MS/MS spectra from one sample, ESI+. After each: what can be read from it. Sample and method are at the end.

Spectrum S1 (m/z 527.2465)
strong (>30%): 527.246 [C24H40NaO11+ (precursor)] 509.236 [C24H38NaO10+ (H2O lost)] 483.256 [C23H40NaO9+ (CO2 lost)]
medium (5-30%): 177.055 [C10H9O3+] 289.053 [C9H14NaO9+] 465.246 [C23H38NaO8+ (CH2O3 lost)] 441.246 [C21H38NaO8+ (C3H2O3 lost)] 279.193 [C15H28NaO3+]
weak (<5%): 145.028 [C9H5O2+] 245.064 [C8H14NaO7+] 261.183 [C15H26NaO2+] 395.067 345.048 423.235 [C21H36NaO7+ (C3H4O4 lost)] 299.044
ID: Ion C24H40NaO11+, likely [M+Na]+ of C24H40O11; structure open. Observed at 324 s.

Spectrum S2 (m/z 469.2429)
strong (>30%): 425.177 469.242 [C24H37O9+ (precursor)] 109.101 [C8H13+] 203.179 [C15H23+] 159.117 [C12H15+] 311.201 [C21H27O2+ (C3H10O7 lost)] 451.232 [C24H35O8+ (H2O lost)] 119.086 [C9H11+] 127.112 [C8H15O+] 329.211 [C21H29O3+ (C3H8O6 lost)] 95.086 [C7H11+] 135.117 [C10H15+] 221.190 [C15H25O+] 123.117 [C9H15+] 133.101 [C10H13+] 97.029 [C5H5O2+] 85.029 [C4H5O2+] 107.086 [C8H11+]
ID: Tentative composition C24H37O9+. Observed at 331 s.

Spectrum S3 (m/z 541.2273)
strong (>30%): 541.225 [C24H38NaO12+ (precursor)] 497.236 [C23H38NaO10+ (CO2 lost)]
medium (5-30%): 379.248 [C22H35O5+ (C2H3NaO7 lost)] 293.172 [C15H26NaO4+] 337.665 275.199 [C16H28NaO2+] 198.193 453.249 340.842 161.913
ID: Ion C24H38NaO12+, likely [M+Na]+ of C24H38O12; structure open. This scan alone may not settle the call. Observed at 335 s.

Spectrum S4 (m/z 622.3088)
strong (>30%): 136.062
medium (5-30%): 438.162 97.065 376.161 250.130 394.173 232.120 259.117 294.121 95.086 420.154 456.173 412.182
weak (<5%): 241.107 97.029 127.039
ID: Low-mass fragments fit 136.062 C5H6N5+, 97.065 C6H9O+, 95.086 C7H11+. Formula: undetermined. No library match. Observed at 335 s.

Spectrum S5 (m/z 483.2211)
strong (>30%): 483.220 [C24H35O10+ (precursor)]
medium (5-30%): 73.029 [C3H5O2+] 133.050 [C5H9O4+] 85.029 [C4H5O2+] 145.049 [C6H9O4+] 127.039 [C6H7O3+] 333.079 97.029 [C5H5O2+] 115.039 [C5H7O3+] 235.130
weak (<5%): 217.160 [C15H21O+] 172.142 153.128 [C10H17O+] 74.032 171.137 [C10H19O2+] 146.053 154.130 150.076
ID: Ion C24H35O10+, likely [M+H]+ of C24H34O10; structure open. Likely class: Prenol lipids. This scan alone may not settle the call. Observed at 337 s.

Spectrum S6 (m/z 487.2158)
strong (>30%): 487.215 [C21H36NaO11+ (precursor)] 317.084 [C11H18NaO9+ (C10H18O2 lost)]
medium (5-30%): 135.117 [C10H15+] 149.133 [C11H17+] 123.117 [C9H15+] 221.189 [C15H25O+] 203.179 [C15H23+] 109.102 [C8H13+] 95.086 [C7H11+] 93.070 [C7H9+]
weak (<5%): 97.029 [C5H5O2+] 205.195 [C15H25+] 115.039 [C5H7O3+] 81.070 [C6H9+] 83.086 [C6H11+] 107.086 [C8H11+] 121.101 [C9H13+] 163.148 [C12H19+]
ID: Tentative composition C21H36NaO11+. Observed at 337 s.

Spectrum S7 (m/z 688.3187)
strong (>30%): 256.118 [C12H18NO5+] 422.257
medium (5-30%): 688.316 [C30H51NNaO15+ (precursor)] 440.264 [C23H38NO7+] 264.800 313.348 467.541 441.741 304.051 [C7H14NO12+] 99.100 69.003
ID: Tentative composition C30H51NNaO15+. This ion alone may not settle the call. Observed at 344 s.

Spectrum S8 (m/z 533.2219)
strong (>30%): 533.220 [C22H38NaO13+ (precursor)] 489.232 [C21H38NaO11+ (CO2 lost)]
medium (5-30%): 429.210 [C19H34NaO9+ (C3H4O4 lost)] 327.178 [C15H28NaO6+] 447.220 [C19H36NaO10+ (C3H2O3 lost)] 401.184 492.463 512.195 115.974
weak (<5%): 97.897 113.033 55.917
ID: Ion C22H38NaO13+, likely [M+Na]+ of C22H38O13; structure open. This scan alone may not settle the call. Observed at 347 s.
Possible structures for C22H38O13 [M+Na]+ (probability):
- CC(C)CC(=O)OC1C(CO)OC(OC2(CO)OC(CO)C(O)C2O)C(OC(=O)CC(C)C)C1O: 0.04
- CC(C)CC(=O)OC1C(CO)OC(OC2(CO)OC(CO)C(O)C2O)C(O)C1OC(=O)CC(C)C: 0.03
- CCC(C)C(=O)OC1C(O)C(OC2(CO)OC(CO)C(O)C2O)OC(CO)C1OC(=O)CC(C)C: 0.03
- something else: 0.90

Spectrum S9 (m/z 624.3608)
strong (>30%): 305.247 [C20H33O2+] 149.133 [C11H17+] 293.249
medium (5-30%): 323.259 [C20H35O3+] 287.236 [C20H31O+] 109.102 [C8H13+] 95.086 [C7H11+] 277.252 [C19H33O+] 81.071 [C6H9+] 163.149 [C12H19+] 127.039 [C6H7O3+] 123.117 [C9H15+] 107.085 [C8H11+] 133.101 [C10H13+] 259.243 [C19H31+] 189.164 [C14H21+] 177.163 [C13H21+] 121.101 [C9H13+]
ID: Tentative composition C29H54NO13+. This ion alone may not settle the call. Observed at 348 s.

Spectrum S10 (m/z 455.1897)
strong (>30%): 455.189 [C20H32NaO10+ (precursor)]
medium (5-30%): 411.199 [C19H32NaO8+ (CO2 lost)] 351.178 [C17H28NaO6+ (C3H4O4 lost)]
weak (<5%): 271.042 [C9H12NaO8+ (C11H20O2 lost)] 369.187 393.187 207.136 [C11H20NaO2+] 127.000 [C3H4NaO4+] 227.053 [C8H12NaO6+] 249.146 [C13H22NaO3+]
ID: Ion C20H32NaO10+, likely [M+Na]+ of C20H32O10; structure open. Observed at 349 s.

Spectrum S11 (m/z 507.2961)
strong (>30%): 507.295 [C28H43O8+ (precursor)]
medium (5-30%): 461.289 [C27H41O6+ (CH2O2 lost)] 489.282 443.280 [C27H39O5+ (CH2O2 + H2O lost)] 289.053
weak (<5%): 347.185 [C20H27O5+ (C8H16O3 lost)] 471.271 445.294 [C27H41O5+ (CH2O3 lost)] 489.216 165.091 [C10H13O2+] 307.188 431.981 109.101 [C8H13+] 391.203 95.086 [C7H11+] 223.097 [C12H15O4+] 217.110 56.022
ID: Tentative composition C28H43O8+. Observed at 351 s.

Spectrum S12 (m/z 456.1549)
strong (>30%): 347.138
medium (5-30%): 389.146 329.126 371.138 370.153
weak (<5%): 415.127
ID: Formula: undetermined. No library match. Observed at 352 s.

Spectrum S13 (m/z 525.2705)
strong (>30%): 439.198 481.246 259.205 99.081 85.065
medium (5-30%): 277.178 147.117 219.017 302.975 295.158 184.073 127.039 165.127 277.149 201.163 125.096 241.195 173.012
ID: Low-mass fragments fit 165.127 C11H17O+, 147.117 C11H15+, 127.039 C6H7O3+, 125.096 C8H13O+, 99.081 C6H11O+, 85.065 C5H9O+. Formula: undetermined. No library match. Observed at 354 s.

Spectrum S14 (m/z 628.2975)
strong (>30%): 271.169 [C18H23O2+] 299.164 [C19H23O3+]
medium (5-30%): 115.039 [C5H7O3+] 133.050 [C5H9O4+] 97.029 [C5H5O2+] 337.679 317.174 [C19H25O4+]
weak (<5%): 87.044 [C4H7O2+] 489.719 116.875 535.095
ID: Tentative composition C30H46NO13+. Observed at 355 s.

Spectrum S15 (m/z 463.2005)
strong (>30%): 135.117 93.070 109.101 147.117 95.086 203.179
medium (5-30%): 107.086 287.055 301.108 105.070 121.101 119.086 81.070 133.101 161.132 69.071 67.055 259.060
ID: Low-mass fragments fit 161.132 C12H17+, 147.117 C11H15+, 135.117 C10H15+, 133.101 C10H13+, 121.101 C9H13+, 119.086 C9H11+, 109.101 C8H13+, 107.086 C8H11+, 105.070 C8H9+, 95.086 C7H11+, 93.070 C7H9+, 81.070 C6H9+, 67.055 C5H7+. Formula: undetermined. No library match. Observed at 356 s.

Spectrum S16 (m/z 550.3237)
strong (>30%): 81.070 [C6H9+] 133.050 [C5H9O4+] 95.086 [C7H11+] 151.148 [C11H19+] 145.049 [C6H9O4+] 295.102 [C11H19O9+]
medium (5-30%): 259.081 [C11H15O7+] 115.039 [C5H7O3+] 163.060 [C6H11O5+] 85.029 [C4H5O2+] 73.029 [C3H5O2+] 97.029 [C5H5O2+] 69.071 [C5H9+] 127.039 [C6H7O3+] 203.179 [C15H23+] 241.070 [C11H13O6+] 109.101 [C8H13+] 223.060 [C11H11O5+]
ID: Tentative composition C26H48NO11+. Observed at 360 s.

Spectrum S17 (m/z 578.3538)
strong (>30%): 81.070 [C6H9+] 95.086 [C7H11+] 151.148 [C11H19+]
medium (5-30%): 133.050 [C5H9O4+] 145.049 [C6H9O4+] 295.102 [C11H19O9+] 69.071 [C5H9+] 259.081 [C11H15O7+] 115.039 [C5H7O3+] 97.029 [C5H5O2+] 163.060 [C6H11O5+] 85.029 [C4H5O2+] 127.039 [C6H7O3+] 109.101 [C8H13+] 73.029 [C3H5O2+]
weak (<5%): 203.179 [C15H23+] 71.050 [C4H7O+] 241.071 [C11H13O6+]
ID: Tentative composition C28H52NO11+. Observed at 360 s.

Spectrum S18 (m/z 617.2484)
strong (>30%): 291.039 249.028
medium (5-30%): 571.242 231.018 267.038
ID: Neutral losses: CH2O2 to 571.242. Tentative formulas, best first: C26H41N4O11S+ (score 0.12, explains 100%); C32H38N2NaO9+ (score 0.10, explains 97%). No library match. Observed at 360 s.

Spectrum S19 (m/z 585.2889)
strong (>30%): 365.105 [C12H22NaO11+] 585.287 [C27H46NaO12+ (precursor)]
medium (5-30%): 363.090 [C12H20NaO11+] 337.667
ID: Tentative composition C27H46NaO12+. Observed at 363 s.

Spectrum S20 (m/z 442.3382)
strong (>30%): 59.050 [C3H7O+] 117.091 [C6H13O2+]
medium (5-30%): 175.133 [C9H19O3+] 57.034 [C3H5O+] 233.175 [C12H25O4+] 425.310 [C21H45O8+ (NH3 lost)]
ID: [M+NH4]+ of C21H44O8, probably PPG (7), CC(O)COC(C)COC(C)COC(C)COC(C)COC(C)COC(C)CO. Likely class: Organooxygen compounds. Observed at 370 s.
Possible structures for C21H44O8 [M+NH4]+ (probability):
- PPG (7), CC(O)COC(C)COC(C)COC(C)COC(C)COC(C)COC(C)CO: 0.86
- CC(O)COCC(C)OCC(C)OCC(C)OCC(C)OCC(C)OCC(C)O: 0.03
- something else: 0.11

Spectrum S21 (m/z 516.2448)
strong (>30%): 205.159 [C14H21O+] 251.164 [C15H23O3+] 233.153 [C15H21O2+]
medium (5-30%): 83.049 [C5H7O+] 127.039 [C6H7O3+] 215.143 [C15H19O+] 105.019 [C3H5O4+] 337.673 85.029 [C4H5O2+] 109.029 [C6H5O2+] 107.086 [C8H11+] 97.029 [C5H5O2+] 145.049 [C6H9O4+] 460.210 460.277
weak (<5%): 337.707 272.865 354.191 [C18H28NO6+ (C6H10O5 lost)]
ID: Ion C24H38NO11+, likely [M+NH4]+ of C24H34O11; structure open. Observed at 382 s.

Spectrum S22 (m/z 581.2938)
strong (>30%): 581.294 [C28H46NaO11+ (precursor)] 441.244 [C21H38NaO8+ (C7H8O3 lost)]
medium (5-30%): 563.282 [C28H44NaO10+ (H2O lost)] 423.235 [C21H36NaO7+ (C7H10O4 lost)] 337.676 536.224 159.091 337.714
weak (<5%): 227.083 567.056 347.303 99.048 262.301
ID: Tentative composition C28H46NaO11+. Observed at 389 s.

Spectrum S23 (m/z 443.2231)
strong (>30%): 443.222 [C16H32N6NaO7+ (precursor)]
medium (5-30%): 381.186 [C14H26N6NaO5+ (C2H6O2 lost)] 413.212 [C15H30N6NaO6+ (CH2O lost)] 383.201 [C14H28N6NaO5+ (C2H4O2 lost)]
weak (<5%): 59.050 [C3H7O+] 207.099
ID: Tentative composition C16H32N6NaO7+. Observed at 395 s.

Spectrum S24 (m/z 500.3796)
strong (>30%): 59.050 [C3H7O+] 117.091 [C6H13O2+]
medium (5-30%): 175.133 [C9H19O3+] 57.034 [C3H5O+] 233.175 [C12H25O4+] 115.076 [C6H11O2+]
ID: [M+NH4]+ of C24H50O9, probably PPG (8), CC(O)COC(C)COC(C)COC(C)COC(C)COC(C)COC(C)COC(C)CO. Likely class: Organooxygen compounds. Observed at 400 s.
Possible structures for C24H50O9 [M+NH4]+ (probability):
- PPG (8), CC(O)COC(C)COC(C)COC(C)COC(C)COC(C)COC(C)COC(C)CO: 0.72
- CC(O)COC(C)COC(C)COC(C)COCC(C)OCC(C)OCC(C)OCC(C)O: 0.06
- something else: 0.22

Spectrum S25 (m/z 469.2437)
strong (>30%): 83.086 [C6H11+] 141.055 [C7H9O3+] 159.065 [C7H11O4+] 123.044 [C7H7O2+] 127.039 [C6H7O3+] 167.143 [C11H19O+]
medium (5-30%): 257.153 [C17H21O2+] 69.071 [C5H9+] 149.133 [C11H17+] 275.165 [C17H23O3+ (C7H14O6 lost)] 187.112 [C13H15O+] 107.086 [C8H11+] 71.050 [C4H7O+] 109.102 [C8H13+] 57.071 [C4H9+] 95.086 [C7H11+] 109.029 [C6H5O2+] 285.096 [C13H17O7+ (C11H20O2 lost)]
ID: Tentative composition C24H37O9+. Observed at 405 s.

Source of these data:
Source: Microsorum musifolium
Instrument: Orbitrap Fusion
Sample metadata: material: leaf; setting: botanical garden, adult live plants
Title: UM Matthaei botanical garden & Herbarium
Tags: Plant peptides
